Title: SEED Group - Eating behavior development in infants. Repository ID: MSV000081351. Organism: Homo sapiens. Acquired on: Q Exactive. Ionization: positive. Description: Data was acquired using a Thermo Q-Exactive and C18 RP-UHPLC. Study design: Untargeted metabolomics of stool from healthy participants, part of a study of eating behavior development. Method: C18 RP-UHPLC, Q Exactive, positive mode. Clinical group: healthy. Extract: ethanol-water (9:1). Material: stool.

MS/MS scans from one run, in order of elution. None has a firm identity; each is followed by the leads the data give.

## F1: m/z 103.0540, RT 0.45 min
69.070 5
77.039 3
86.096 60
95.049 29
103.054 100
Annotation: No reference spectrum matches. No confident formula. By mass alone: 77.039 C6H5+.

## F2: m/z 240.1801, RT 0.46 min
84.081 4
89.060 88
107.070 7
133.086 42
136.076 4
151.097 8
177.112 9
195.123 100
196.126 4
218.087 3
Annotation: Likely 3,6,9,12-Tetraoxatetradecan-1-ol, CCOCCOCCOCCOCCO (C10H22O5, [M+NH4]+). Likely class: Organooxygen compounds.
Fragment ions: 89.060 C4H9O2+; 107.070 C4H11O3+ (*OCCOCCO); 151.097 C6H15O4+ (*OCCOCCOCCO); 177.112 C8H17O4+ (loss of C2H9NO); 195.123 C8H19O5+ (loss of C2H7N)
Ranked candidates for C10H22O5 [M+NH4]+: 3,6,9,12-Tetraoxatetradecan-1-ol, CCOCCOCCOCCOCCO: 0.72; not listed: 0.28

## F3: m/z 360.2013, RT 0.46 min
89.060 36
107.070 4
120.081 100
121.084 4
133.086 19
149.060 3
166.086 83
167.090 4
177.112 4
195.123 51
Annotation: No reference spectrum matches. Candidate ion formulas, none certain: C17H30NO7+ (score 0.88, explains 90%). If C17H30NO7+: peaks explained: 195.123 C8H19O5+, 177.112 C8H17O4+, 166.086 C9H12NO2+, 89.060 C4H9O2+.

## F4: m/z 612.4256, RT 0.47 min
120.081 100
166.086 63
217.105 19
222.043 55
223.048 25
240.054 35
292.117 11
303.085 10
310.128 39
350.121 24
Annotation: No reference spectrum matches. No confident formula. By mass alone: 120.081 C8H10N+. Often a marker: 120.081 (phenylalanine immonium); isomers are possible.

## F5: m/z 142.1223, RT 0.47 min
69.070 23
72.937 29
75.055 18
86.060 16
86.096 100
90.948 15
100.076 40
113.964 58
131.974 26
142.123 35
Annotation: C8H16NO+; most likely C8H15NO as [M+H]+. No structure assigned.
Fragment ions: 69.070 C5H9+ (loss of C3H7NO); 86.060 C4H8NO+ (loss of C4H8); 86.096 C5H12N+ (loss of C3H4O); 100.076 C5H10NO+ (loss of C3H6); 142.123 C8H16NO+ precursor

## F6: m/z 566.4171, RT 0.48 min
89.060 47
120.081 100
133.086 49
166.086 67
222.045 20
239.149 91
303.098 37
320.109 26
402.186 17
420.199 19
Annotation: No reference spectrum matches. No confident formula. By mass alone: 120.081 C8H10N+, 89.060 C4H9O2+. Often a marker: 120.081 (phenylalanine immonium), 89.060 (polyethylene glycol unit); isomers are possible.

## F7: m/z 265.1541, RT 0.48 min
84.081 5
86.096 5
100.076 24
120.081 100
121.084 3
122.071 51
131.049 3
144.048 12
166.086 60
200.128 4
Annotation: Tentatively 2-(5-aminopentanoylamino)-3-phenylpropanoic acid, NCCCCC(=O)NC(Cc1ccccc1)C(=O)O or a related isomer (C14H20N2O3, [M+H]+).
Fragment ions: 84.081 C5H10N+; 86.096 C5H12N+; 100.076 C5H10NO+; 120.081 C8H10N+; 166.086 C9H12NO2+ (loss of C5H9NO)
Ranked candidates for C14H20N2O3 [M+H]+: 2-(5-aminopentanoylamino)-3-phenylpropanoic acid, NCCCCC(=O)NC(Cc1ccccc1)C(=O)O: 0.24; 2-(4-aminopentanoylamino)-3-phenylpropanoic acid, CC(N)CCC(=O)NC(Cc1ccccc1)C(=O)O: 0.11; 2-[(4-amino-2-methylbutanoyl)amino]-3-phenylpropanoic acid, CC(CCN)C(=O)NC(Cc1ccccc1)C(=O)O: 0.04; not listed: 0.61

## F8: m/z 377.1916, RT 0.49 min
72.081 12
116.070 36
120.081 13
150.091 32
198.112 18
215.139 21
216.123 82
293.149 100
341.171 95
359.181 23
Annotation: C16H29N2O8+; most likely C16H28N2O8 as [M+H]+. No structure assigned. Likely class: Carboxylic acids and derivatives.
Fragment ions: 72.081 C4H10N+; 116.070 C5H10NO2+; 120.081 C8H10N+; 150.091 C9H12NO+; 198.112 C10H16NO3+; 215.139 C10H19N2O3+; 216.123 C10H18NO4+; 293.149 C15H21N2O4+ (loss of CH8O4); 341.171 C16H25N2O6+ (loss of 2 H2O); 359.181 C16H27N2O7+ (loss of H2O)
Ranked candidates for C16H28N2O8 [M+H]+: CC(C)C(NCC(=O)C(O)C(O)C(O)CO)C(=O)N1CCCC1C(=O)O (in silico): 0.09; CC(C)C(NCC1(O)OC(CO)C(O)C1O)C(=O)N1CCCC1C(=O)O (in silico): 0.05; not listed: 0.86
